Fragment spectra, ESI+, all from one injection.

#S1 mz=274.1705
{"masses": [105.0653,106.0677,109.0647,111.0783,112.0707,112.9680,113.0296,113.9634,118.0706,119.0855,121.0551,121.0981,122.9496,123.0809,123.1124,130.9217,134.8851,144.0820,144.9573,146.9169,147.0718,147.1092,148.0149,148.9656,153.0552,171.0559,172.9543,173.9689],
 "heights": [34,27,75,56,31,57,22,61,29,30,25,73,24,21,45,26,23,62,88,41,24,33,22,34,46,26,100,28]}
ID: Formula: undetermined. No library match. It comes off at 819 s.

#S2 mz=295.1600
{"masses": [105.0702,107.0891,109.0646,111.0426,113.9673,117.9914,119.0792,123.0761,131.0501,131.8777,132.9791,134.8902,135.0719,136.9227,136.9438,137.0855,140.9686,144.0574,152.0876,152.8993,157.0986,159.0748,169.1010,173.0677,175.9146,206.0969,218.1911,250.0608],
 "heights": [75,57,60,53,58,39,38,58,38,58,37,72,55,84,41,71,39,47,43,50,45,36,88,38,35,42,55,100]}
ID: Formula: undetermined. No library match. It comes off at 820 s.

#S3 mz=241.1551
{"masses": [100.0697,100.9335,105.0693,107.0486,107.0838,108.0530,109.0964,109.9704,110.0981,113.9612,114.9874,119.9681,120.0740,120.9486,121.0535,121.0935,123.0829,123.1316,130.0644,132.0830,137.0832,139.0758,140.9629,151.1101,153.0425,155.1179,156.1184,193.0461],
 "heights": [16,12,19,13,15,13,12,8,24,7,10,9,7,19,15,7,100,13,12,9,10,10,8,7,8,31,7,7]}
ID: Ion formula probably C12H21N2O3+. This scan alone may not settle the call. Some main peaks are unassigned, so the spectrum may be mixed. It comes off at 822 s.

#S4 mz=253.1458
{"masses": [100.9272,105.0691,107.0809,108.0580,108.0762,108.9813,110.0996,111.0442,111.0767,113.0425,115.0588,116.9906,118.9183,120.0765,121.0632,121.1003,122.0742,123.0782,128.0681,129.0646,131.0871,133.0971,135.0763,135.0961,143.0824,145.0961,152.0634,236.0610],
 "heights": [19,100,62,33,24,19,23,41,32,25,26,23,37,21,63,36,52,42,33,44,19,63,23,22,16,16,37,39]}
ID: Formula: undetermined. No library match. It comes off at 823 s.

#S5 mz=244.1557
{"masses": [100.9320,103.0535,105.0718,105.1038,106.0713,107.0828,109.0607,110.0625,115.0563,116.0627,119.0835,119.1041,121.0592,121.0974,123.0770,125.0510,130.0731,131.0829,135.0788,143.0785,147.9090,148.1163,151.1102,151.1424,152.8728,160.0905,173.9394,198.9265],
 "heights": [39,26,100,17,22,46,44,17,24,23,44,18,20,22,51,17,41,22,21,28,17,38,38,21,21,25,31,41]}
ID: Formula: undetermined. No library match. It comes off at 824 s.

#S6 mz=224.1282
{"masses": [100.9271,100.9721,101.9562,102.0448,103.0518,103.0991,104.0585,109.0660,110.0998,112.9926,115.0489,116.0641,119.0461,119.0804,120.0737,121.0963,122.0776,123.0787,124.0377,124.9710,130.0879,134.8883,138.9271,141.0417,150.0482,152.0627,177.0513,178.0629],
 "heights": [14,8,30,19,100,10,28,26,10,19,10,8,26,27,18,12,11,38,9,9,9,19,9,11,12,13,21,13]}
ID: Ion formula probably C12H18NO3+. Some main peaks are unassigned, so the spectrum may be mixed. It comes off at 831 s.

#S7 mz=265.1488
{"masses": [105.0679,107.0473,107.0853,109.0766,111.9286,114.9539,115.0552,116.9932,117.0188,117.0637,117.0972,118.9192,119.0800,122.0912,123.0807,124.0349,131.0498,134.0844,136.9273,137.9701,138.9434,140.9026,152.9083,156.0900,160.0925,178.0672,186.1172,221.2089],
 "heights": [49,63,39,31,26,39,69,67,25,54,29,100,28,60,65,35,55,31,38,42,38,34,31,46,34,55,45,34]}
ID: Small ions: 109.0766 C6H9N2+. Formula: undetermined. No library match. It comes off at 834 s.

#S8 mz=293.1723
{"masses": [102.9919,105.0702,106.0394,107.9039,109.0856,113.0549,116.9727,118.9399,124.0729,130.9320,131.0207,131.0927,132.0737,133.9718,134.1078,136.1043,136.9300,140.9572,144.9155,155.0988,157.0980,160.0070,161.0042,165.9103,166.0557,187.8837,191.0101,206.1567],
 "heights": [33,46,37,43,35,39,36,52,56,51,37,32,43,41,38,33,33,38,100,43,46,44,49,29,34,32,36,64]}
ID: Formula: undetermined. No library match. It comes off at 838 s.

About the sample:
Listed for the study as a whole: rat, mouse
Acquired on: 6530 QTOF/MS
Preparation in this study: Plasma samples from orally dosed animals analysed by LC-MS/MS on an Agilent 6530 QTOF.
Material: plasma
Time: 2 h
Data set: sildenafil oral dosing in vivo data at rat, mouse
